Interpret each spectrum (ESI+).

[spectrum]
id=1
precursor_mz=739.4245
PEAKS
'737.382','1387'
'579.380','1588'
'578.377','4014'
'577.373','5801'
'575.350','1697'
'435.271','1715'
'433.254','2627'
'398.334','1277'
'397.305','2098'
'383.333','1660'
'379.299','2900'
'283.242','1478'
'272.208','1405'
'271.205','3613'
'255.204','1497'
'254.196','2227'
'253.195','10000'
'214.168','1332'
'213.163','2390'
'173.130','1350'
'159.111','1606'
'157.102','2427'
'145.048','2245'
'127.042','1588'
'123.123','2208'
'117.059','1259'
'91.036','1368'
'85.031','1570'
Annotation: Ion formula probably C39H63O13+. RT = 355 s.
Candidates for C39H62O13 [M+H]+, with the chance of each: Funkioside C, CC1CCC2(OC1)OC1CC3C4CC=C5CC(OC6OC(CO)C(OC7OC(CO)C(O)C(O)C7O)C(O)C6O)CCC5(C)C4CCC3(C)C1C2C: 23%; CC1CCC2(OC1)OC1CC3C4CC=C5CC(OC6OC(CO)C(O)C(OC7OC(CO)C(O)C(O)C7O)C6O)CCC5(C)C4CCC3(C)C1C2C: 10%; torvoside M, CC1CCC2(OC1)OC1CC3C4CC=C5CC(OC6OC(COC7OC(CO)C(O)C(O)C7O)C(O)C(O)C6O)CCC5(C)C4CCC3(C)C1C2C: 3%; not listed: 64%
Peak assignments: m/z 145.048 C6H9O4+; m/z 157.102 C12H13+; m/z 213.163 C16H21+; m/z 253.195 C19H25+; m/z 271.205 C19H27O+; m/z 283.242 C21H31+; m/z 379.299 C27H39O+; m/z 383.333 C27H43O+; m/z 435.271 C25H39O6+; m/z 577.373 C33H53O8+ loss of C6H10O5

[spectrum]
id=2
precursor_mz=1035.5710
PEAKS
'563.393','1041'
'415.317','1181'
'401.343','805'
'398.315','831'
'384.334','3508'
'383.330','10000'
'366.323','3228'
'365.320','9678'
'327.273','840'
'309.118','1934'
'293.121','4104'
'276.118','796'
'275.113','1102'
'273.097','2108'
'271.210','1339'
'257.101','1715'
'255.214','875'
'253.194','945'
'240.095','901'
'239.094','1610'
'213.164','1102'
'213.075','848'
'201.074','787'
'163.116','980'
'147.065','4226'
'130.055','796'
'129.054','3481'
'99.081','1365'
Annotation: Ion C51H87O21+, likely [M+H]+ of C51H86O21; structure open. Likely class: Steroids and steroid derivatives. RT = 361 s.
Candidates for C51H86O21 [M+H]+, with the chance of each: Spongiosides a, CC(C)CCC(O)C(C)C1C(OC2OC(CO)C(O)C(O)C2O)CC2C3CC=C4CC(OC5OC(CO)C(OC6OC(C)C(O)C(O)C6O)C(O)C5OC5OC(C)C(O)C(O)C5O)CCC4(C)C3CCC21C: 16%; not listed: 84%
Peak assignments: m/z 99.081 C6H11O+; m/z 129.054 C6H9O3+; m/z 147.065 C6H11O4+; m/z 201.074 C9H13O5+; m/z 213.075 C10H13O5+; m/z 213.164 C16H21+; m/z 253.194 C19H25+; m/z 257.101 C12H17O6+; m/z 273.097 C12H17O7+; m/z 275.113 C12H19O7+; m/z 293.121 C12H21O8+; m/z 309.118 C12H21O9+; m/z 365.320 C27H41+; m/z 383.330 C27H43O+; m/z 401.343 C27H45O2+; m/z 415.317 C27H43O3+

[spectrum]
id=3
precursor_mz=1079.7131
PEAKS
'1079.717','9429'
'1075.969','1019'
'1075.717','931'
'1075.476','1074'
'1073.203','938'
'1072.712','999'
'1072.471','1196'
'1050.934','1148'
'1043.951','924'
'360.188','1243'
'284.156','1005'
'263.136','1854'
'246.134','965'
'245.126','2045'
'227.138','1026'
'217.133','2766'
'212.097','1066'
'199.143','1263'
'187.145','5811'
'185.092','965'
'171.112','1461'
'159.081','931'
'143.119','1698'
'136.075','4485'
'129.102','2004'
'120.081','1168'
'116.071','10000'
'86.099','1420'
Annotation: Small ions: 143.119 C7H15N2O+, 120.081 C8H10N+, 116.071 C5H10NO2+. No formula scored well. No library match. RT = 368 s

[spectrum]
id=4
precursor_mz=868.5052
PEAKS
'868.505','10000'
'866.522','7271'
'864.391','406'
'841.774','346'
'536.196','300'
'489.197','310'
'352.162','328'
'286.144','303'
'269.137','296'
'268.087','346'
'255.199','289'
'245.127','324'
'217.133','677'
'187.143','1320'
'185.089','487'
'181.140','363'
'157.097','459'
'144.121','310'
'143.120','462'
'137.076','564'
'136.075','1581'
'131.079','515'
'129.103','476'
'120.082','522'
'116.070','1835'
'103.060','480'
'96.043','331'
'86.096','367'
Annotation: Small ions: 116.070 C5H10NO2+, 86.096 C5H12N+. No formula scored well. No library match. RT = 368 s

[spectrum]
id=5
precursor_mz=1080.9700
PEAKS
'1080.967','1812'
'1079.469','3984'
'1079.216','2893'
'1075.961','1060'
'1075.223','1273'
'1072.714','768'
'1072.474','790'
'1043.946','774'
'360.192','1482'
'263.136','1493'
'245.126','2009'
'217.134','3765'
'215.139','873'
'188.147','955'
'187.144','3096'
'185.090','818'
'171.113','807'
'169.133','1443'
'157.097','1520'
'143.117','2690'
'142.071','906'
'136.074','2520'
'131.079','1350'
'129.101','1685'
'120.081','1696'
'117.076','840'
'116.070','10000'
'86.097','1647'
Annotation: Small ions: 120.081 C8H10N+, 116.070 C5H10NO2+, 86.097 C5H12N+. Possible markers: 120.081 (phenylalanine immonium), 86.097 (leucine or isoleucine immonium). No formula scored well. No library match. RT = 369 s

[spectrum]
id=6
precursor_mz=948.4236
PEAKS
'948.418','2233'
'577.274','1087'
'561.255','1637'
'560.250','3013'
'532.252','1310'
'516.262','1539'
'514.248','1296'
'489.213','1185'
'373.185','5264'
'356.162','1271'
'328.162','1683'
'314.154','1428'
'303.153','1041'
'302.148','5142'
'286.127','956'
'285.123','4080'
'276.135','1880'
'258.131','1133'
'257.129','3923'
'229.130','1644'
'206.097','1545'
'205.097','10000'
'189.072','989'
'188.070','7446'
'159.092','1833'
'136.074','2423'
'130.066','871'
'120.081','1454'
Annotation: Ion formula probably C49H58N9O11+. RT = 373 s.
Peak assignments: m/z 120.081 C8H10N+; m/z 130.066 C9H8N+; m/z 159.092 C10H11N2+; m/z 188.070 C11H10NO2+; m/z 205.097 C11H13N2O2+; m/z 206.097 C15H12N+; m/z 229.130 C9H17N4O3+; m/z 257.129 C15H17N2O2+; m/z 276.135 C14H18N3O3+; m/z 285.123 C16H17N2O3+; m/z 948.418 C49H58N9O11+ precursor

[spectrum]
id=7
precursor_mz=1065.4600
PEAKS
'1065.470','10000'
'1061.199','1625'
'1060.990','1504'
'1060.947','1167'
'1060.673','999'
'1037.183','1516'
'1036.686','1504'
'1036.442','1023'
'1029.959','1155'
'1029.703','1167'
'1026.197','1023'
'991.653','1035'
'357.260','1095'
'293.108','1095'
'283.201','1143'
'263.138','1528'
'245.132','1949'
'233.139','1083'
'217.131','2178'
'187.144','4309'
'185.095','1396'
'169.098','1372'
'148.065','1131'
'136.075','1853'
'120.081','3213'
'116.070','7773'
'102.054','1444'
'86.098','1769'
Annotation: Small ions: 120.081 C8H10N+, 116.070 C5H10NO2+, 102.054 C4H8NO2+. Possible markers: 120.081 (phenylalanine immonium). No formula scored well. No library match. RT = 375 s

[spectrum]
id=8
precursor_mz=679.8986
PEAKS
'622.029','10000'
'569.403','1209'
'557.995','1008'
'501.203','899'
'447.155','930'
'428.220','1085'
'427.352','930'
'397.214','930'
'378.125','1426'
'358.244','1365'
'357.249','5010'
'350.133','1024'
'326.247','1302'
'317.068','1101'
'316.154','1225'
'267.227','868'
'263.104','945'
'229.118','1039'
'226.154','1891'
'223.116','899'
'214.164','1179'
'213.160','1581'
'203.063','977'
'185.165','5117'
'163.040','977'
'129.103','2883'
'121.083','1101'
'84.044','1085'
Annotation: Small ions: 129.103 C6H13N2O+, 84.044 C4H6NO+. No formula scored well. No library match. RT = 379 s

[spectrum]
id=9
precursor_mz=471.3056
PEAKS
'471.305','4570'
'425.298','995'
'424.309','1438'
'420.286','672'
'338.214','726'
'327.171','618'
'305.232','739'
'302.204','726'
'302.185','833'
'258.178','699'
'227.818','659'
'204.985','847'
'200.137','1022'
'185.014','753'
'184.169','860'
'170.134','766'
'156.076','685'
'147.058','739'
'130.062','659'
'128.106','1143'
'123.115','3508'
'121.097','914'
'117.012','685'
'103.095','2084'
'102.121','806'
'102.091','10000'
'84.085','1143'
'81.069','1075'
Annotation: Ion formula probably C24H43N2O7+. This scan alone may not settle the call. RT = 392 s.
Peak assignments: m/z 81.069 C6H9+; m/z 102.091 C5H12NO+; m/z 121.097 C4H13N2O2+; m/z 123.115 C9H15+; m/z 128.106 C7H14NO+; m/z 184.169 C11H22NO+; m/z 305.232 C16H33O5+ loss of C8H10N2O2; m/z 338.214 C22H28NO2+ loss of C2H15NO5; m/z 425.298 C23H41N2O5+ loss of CH2O2; m/z 471.305 C24H43N2O7+ precursor

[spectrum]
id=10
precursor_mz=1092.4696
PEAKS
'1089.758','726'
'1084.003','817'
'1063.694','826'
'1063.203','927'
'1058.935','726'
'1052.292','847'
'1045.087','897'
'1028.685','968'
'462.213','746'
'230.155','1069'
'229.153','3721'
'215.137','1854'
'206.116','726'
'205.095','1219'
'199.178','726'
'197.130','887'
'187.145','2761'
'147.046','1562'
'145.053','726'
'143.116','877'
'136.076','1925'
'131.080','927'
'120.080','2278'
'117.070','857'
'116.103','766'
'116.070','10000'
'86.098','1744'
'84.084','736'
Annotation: Small ions: 120.080 C8H10N+, 117.070 C9H9+, 116.070 C5H10NO2+. Possible markers: 120.080 (phenylalanine immonium). No formula scored well. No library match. RT = 394 s

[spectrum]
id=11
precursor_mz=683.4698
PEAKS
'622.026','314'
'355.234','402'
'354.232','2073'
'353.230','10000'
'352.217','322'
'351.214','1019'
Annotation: Ion formula probably C36H68NaO10+. RT = 396 s

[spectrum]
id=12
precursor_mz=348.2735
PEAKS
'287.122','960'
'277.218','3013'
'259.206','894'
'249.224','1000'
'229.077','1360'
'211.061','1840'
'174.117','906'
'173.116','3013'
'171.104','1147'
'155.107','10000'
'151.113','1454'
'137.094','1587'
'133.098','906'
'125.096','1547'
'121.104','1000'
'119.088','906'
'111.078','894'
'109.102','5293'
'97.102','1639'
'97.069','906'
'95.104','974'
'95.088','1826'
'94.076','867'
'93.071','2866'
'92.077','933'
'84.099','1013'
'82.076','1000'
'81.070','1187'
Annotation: Ion C18H38NO5+, likely [M+NH4]+ of C18H34O5; structure open. RT = 396 s.
Peak assignments: m/z 81.070 C6H9+; m/z 93.071 C7H9+; m/z 97.102 C7H13+; m/z 109.102 C8H13+; m/z 125.096 C8H13O+; m/z 151.113 C10H15O+ loss of C8H23NO4; m/z 155.107 C9H15O2+ loss of C9H23NO3; m/z 173.116 C9H17O3+ loss of C9H21NO2; m/z 259.206 C18H27O+ loss of H11NO4; m/z 277.218 C18H29O2+ loss of H9NO3

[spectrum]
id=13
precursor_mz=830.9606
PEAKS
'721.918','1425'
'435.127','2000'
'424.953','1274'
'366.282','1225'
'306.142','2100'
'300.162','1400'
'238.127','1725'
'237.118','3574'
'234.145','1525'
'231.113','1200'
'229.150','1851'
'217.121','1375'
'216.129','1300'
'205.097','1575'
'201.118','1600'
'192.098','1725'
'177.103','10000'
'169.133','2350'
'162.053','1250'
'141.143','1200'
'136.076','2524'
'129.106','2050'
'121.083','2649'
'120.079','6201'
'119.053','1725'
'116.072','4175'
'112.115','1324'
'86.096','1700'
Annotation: Small ions: 116.072 C5H10NO2+, 86.096 C5H12N+. Possible markers: 86.096 (leucine or isoleucine immonium). No formula scored well. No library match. RT = 407 s

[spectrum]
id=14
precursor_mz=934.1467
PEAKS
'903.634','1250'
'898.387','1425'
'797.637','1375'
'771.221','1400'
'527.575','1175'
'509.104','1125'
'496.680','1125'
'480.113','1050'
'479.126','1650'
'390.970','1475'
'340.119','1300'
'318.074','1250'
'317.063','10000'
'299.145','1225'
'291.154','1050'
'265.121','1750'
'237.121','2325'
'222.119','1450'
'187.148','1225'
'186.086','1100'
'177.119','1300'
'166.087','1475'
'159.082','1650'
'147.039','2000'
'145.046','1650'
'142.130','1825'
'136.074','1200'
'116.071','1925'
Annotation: Tentatively 3-Hydroxy-3-methylglutaryl-CoA, CC(O)(CC(=O)O)CC(=O)SCCNC(=O)CCNC(=O)C(O)C(C)(C)COP(=O)(O)OP(=O)(O)OCC1OC(n2cnc3c(N)ncnc32)C(O)C1OP(=O)(O)O (C27H44N7O20P3S, [M+Na]+). RT = 412 s.
Candidates for C27H44N7O20P3S [M+Na]+, with the chance of each: 3-Hydroxy-3-methylglutaryl-CoA, CC(O)(CC(=O)O)CC(=O)SCCNC(=O)CCNC(=O)C(O)C(C)(C)COP(=O)(O)OP(=O)(O)OCC1OC(n2cnc3c(N)ncnc32)C(O)C1OP(=O)(O)O: 58%; not listed: 42%
Peak assignments: m/z 116.071 C5H10NO2+; m/z 187.148 C14H19+

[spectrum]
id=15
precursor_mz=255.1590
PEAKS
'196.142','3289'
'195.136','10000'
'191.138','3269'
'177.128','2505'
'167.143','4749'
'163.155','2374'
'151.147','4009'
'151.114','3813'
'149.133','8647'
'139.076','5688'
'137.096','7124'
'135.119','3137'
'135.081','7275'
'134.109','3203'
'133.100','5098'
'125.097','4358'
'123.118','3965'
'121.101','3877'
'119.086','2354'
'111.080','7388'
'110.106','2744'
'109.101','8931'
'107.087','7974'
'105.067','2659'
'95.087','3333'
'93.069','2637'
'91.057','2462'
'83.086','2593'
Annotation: Composition C14H23O4+; not identified further. RT = 424 s.
Peak assignments: m/z 83.086 C6H11+ loss of C8H12O4; m/z 93.069 C7H9+ loss of C7H14O4; m/z 109.101 C8H13+ loss of C6H10O4; m/z 111.080 C7H11O+ loss of C7H12O3; m/z 119.086 C9H11+ loss of C5H12O4; m/z 121.101 C9H13+ loss of C5H10O4; m/z 123.118 C9H15+ loss of C5H8O4; m/z 125.097 C8H13O+ loss of C6H10O3; m/z 133.100 C10H13+ loss of C4H10O4; m/z 135.081 C9H11O+ loss of C5H12O3; m/z 137.096 C9H13O+ loss of C5H10O3; m/z 139.076 C8H11O2+ loss of C6H12O2; m/z 149.133 C11H17+ loss of C3H6O4; m/z 167.143 C11H19O+ loss of C3H4O3; m/z 177.128 C12H17O+ loss of C2H6O3

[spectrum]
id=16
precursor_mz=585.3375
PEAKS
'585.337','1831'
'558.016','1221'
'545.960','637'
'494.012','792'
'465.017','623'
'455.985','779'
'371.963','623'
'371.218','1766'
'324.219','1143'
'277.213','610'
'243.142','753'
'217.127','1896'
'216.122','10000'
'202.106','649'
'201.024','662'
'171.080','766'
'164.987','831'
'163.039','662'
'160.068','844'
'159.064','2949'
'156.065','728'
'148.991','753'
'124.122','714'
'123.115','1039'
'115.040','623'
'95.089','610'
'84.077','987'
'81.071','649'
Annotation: Small ions: 81.071 C6H9+. No formula scored well. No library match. RT = 429 s

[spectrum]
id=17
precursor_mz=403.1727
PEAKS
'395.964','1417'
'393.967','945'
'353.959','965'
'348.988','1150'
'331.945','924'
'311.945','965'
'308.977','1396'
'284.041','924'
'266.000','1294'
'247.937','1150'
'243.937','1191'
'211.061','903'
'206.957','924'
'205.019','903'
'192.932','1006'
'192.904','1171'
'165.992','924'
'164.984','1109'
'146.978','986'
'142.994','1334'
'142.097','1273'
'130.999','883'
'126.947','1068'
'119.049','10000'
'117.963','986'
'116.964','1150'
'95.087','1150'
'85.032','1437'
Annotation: Ion formula probably C22H27O7+. This scan alone may not settle the call. Some main peaks are unassigned, so the spectrum may be mixed. RT = 435 s

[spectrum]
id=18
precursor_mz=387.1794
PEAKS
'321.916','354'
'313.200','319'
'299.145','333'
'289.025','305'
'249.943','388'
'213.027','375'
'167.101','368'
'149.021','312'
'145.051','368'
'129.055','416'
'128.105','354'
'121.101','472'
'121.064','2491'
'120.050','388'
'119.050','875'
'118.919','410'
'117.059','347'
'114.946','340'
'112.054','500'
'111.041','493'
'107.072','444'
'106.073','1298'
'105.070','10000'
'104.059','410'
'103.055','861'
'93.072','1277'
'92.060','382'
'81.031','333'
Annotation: Ion C22H27O6+, likely [M+H]+ of C22H26O6; structure open. This scan alone may not settle the call. RT = 442 s.
Candidates for C22H26O6 [M+H]+, with the chance of each: Cc1ccc(C2OC3COC(c4ccc(C)cc4)OC3C(C(O)CO)O2)cc1: 35%; Cc1cccc(C2OC3COC(c4cccc(C)c4)OC3C(C(O)CO)O2)c1: 9%; Cc1ccc(C2OC3COC(c4ccccc4C)OC3C(C(O)CO)O2)cc1: 5%; not listed: 51%
Peak assignments: m/z 103.055 C8H7+; m/z 105.070 C8H9+; m/z 119.050 C8H7O+; m/z 121.064 C8H9O+; m/z 121.101 C9H13+; m/z 129.055 C6H9O3+

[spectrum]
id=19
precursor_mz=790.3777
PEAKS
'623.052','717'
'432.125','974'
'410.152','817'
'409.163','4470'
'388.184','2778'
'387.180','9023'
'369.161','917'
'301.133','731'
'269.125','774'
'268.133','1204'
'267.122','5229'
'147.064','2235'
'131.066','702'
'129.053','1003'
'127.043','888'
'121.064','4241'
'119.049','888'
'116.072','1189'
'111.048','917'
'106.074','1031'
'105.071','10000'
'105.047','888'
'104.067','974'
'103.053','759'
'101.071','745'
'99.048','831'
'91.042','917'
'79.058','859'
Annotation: Ion formula probably C44H56NO12+. This ion alone may not settle the call. RT = 446 s.
Peak assignments: m/z 103.053 C8H7+; m/z 105.071 C8H9+; m/z 116.072 C5H10NO2+; m/z 119.049 C8H7O+; m/z 121.064 C8H9O+; m/z 147.064 C6H11O4+; m/z 267.122 C14H19O5+; m/z 268.133 C17H18NO2+; m/z 369.161 C29H21+; m/z 387.180 C22H27O6+; m/z 409.163 C24H25O6+; m/z 410.152 C30H20NO+; m/z 432.125 C28H18NO4+

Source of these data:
Organism: Solanum tuberosum
Instrument: maXis Impact
Flesh color: Purple
Treatment: raw (unprocessed)
Method: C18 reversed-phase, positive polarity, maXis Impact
Strain: Purple Majesty
Material: potato tuber
Dataset: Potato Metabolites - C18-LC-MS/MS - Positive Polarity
Keywords: Potato metabolites
